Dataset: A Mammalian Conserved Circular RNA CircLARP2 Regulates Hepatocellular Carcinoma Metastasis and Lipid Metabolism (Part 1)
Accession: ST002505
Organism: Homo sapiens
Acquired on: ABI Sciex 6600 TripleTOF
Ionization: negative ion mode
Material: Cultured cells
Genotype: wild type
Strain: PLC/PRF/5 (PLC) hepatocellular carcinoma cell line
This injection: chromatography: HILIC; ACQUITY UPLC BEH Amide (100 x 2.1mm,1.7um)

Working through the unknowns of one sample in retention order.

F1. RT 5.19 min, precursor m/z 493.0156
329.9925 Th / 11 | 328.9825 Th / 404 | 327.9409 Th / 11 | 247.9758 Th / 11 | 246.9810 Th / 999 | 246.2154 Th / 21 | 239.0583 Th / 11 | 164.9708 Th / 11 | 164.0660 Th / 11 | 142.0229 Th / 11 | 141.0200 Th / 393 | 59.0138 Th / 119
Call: Reads as inorganic or metal-containing ion. Confidence 0.80.

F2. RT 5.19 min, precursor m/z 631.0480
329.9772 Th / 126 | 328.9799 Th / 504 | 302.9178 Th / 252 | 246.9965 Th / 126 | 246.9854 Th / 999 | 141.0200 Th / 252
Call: Reads as inorganic or metal-containing ion. Confidence 0.65.

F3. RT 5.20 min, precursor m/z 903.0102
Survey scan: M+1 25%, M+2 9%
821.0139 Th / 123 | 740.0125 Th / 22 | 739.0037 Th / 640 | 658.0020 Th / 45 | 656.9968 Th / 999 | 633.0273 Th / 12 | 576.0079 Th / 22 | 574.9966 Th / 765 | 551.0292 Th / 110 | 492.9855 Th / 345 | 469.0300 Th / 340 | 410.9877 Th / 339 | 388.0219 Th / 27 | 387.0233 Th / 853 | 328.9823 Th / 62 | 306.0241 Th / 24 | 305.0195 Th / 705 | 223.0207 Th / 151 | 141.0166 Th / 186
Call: Reads as salt cluster ion (C20H31O22F3Na8K-). Confidence 0.91.

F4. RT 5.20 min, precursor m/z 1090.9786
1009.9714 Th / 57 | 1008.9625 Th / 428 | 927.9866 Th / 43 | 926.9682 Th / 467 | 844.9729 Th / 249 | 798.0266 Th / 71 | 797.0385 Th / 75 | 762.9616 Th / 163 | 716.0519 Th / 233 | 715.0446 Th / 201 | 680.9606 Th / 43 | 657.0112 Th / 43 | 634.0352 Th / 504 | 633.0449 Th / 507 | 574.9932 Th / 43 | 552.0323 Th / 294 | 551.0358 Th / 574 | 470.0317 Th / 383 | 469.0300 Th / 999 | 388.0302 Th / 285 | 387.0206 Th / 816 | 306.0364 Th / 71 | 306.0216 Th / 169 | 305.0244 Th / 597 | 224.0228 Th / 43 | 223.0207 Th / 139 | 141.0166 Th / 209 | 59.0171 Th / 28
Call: Reads as salt cluster ion (C24H39O28PNa9K2-). This scan alone may not settle the call. Confidence 0.87.

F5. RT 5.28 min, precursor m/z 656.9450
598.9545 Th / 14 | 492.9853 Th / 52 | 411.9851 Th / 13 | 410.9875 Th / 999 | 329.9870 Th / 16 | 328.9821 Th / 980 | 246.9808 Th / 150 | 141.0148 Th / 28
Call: Reads as inorganic or metal-containing ion. Confidence 0.65.

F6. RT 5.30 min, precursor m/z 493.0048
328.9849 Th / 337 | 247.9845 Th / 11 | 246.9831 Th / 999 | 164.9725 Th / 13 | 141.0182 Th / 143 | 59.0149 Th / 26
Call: Reads as inorganic or metal-containing ion. Confidence 0.65.

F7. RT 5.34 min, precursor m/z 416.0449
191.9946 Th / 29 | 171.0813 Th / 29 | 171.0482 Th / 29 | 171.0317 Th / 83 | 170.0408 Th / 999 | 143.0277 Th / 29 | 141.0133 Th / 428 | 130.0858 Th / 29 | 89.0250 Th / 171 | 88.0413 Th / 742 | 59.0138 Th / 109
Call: By mass alone: 89.0250 C3H5O3-, 88.0413 C3H6NO2-, 59.0138 C2H3O2-.

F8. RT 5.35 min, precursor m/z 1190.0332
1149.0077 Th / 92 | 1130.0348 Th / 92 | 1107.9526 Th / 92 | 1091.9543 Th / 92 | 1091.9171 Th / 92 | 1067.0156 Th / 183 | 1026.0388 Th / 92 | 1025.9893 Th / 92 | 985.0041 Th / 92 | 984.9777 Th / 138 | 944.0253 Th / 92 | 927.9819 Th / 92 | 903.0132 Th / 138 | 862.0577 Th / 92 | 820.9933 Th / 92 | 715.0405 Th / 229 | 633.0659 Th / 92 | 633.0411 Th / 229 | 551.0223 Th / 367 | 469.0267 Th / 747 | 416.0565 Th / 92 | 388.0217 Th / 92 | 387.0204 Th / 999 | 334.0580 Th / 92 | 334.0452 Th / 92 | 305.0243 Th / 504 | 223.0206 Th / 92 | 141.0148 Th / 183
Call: Tentative composition C77H137O8-. Some main peaks are unassigned, so the spectrum may be mixed.

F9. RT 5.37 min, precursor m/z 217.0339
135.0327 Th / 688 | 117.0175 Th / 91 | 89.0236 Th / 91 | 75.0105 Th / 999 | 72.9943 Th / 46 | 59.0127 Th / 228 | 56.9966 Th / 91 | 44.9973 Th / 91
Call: By mass alone: 89.0236 C3H5O3-, 59.0127 C2H3O2-.

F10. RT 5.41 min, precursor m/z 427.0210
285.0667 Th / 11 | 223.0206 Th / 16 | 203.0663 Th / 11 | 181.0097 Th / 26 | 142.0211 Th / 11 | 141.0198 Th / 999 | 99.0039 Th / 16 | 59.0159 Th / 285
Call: Reads as salt cluster ion (C10H16O11Na5-). Confidence 0.88.

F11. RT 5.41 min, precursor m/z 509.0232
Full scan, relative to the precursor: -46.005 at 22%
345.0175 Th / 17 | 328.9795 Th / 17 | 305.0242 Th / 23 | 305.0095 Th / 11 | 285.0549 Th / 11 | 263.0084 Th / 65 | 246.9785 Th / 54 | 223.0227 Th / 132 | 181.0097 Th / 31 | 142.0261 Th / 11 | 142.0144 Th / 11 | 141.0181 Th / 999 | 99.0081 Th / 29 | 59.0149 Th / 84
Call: Reads as salt cluster ion (C12H19O13Na6-). Confidence 0.65.

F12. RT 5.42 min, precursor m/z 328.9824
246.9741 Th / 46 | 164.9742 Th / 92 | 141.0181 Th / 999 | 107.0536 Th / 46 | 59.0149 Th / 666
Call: By mass alone: 59.0149 C2H3O2-. Ranked ion formulas (unconfirmed): C8H11O10P2-, score 0.32.

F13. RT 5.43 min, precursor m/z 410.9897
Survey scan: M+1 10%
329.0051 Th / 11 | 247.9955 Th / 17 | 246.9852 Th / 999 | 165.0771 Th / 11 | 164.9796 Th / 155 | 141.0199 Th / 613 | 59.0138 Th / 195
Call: Reads as inorganic or metal-containing ion. This scan alone may not settle the call. Confidence 0.78.

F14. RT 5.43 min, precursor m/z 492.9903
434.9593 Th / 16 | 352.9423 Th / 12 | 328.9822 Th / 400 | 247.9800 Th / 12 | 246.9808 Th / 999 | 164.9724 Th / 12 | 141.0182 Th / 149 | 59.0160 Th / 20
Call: Reads as inorganic or metal-containing ion. Confidence 0.80.

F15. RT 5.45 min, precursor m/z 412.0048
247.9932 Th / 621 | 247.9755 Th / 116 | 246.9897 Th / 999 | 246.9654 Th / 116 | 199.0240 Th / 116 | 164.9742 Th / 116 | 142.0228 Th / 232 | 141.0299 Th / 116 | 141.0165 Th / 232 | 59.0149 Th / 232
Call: By mass alone: 141.0299 C5H5N2O3-, 59.0149 C2H3O2-. Ranked ion formulas (unconfirmed): C15H8F2N3O7S-, score 0.09.

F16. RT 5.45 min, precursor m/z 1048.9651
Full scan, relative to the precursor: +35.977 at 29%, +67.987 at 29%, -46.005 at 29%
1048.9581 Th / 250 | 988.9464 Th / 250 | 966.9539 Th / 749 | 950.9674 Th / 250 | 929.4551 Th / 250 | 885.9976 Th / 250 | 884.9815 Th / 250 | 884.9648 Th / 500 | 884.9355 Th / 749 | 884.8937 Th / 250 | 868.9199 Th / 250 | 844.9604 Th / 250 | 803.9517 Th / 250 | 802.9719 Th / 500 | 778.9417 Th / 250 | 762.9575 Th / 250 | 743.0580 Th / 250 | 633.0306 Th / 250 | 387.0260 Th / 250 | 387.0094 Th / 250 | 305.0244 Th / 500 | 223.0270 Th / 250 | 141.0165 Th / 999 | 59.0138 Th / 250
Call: Neutral losses: C2H4O2 to 988.9464. By mass alone: 59.0138 C2H3O2-.

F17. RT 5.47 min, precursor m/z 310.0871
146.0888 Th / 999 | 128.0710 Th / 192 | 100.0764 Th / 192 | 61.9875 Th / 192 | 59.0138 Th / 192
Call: Ranked ion formulas (unconfirmed): C13H16N3O4S-, score 0.87. Under C13H16N3O4S-: fragments: 128.0710 C6H10NO2-, 100.0764 C5H10NO-, 59.0138 C2H3O2-.

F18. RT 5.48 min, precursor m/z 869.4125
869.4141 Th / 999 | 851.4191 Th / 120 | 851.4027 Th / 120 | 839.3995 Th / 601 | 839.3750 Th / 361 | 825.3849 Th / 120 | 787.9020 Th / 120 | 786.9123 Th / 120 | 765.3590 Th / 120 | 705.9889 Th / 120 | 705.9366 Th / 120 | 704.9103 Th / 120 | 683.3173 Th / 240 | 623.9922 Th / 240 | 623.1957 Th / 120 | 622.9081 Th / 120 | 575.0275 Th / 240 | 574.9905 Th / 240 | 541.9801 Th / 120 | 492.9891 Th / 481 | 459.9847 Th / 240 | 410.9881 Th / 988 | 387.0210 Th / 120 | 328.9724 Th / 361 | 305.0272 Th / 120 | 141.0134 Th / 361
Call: Neutral losses: CH2O to 839.3995. The spectrum may be mixed.

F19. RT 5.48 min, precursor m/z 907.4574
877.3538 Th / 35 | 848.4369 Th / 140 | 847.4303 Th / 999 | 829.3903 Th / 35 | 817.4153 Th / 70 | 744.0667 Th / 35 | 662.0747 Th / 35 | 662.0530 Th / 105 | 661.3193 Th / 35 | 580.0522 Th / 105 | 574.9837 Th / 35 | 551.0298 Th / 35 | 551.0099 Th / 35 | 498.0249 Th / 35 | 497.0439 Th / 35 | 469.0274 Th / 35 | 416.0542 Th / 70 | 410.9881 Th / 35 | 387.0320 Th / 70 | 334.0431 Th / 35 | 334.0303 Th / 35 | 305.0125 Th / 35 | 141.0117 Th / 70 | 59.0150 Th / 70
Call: Neutral losses: C2H4O2 to 847.4303. By mass alone: 59.0150 C2H3O2-.
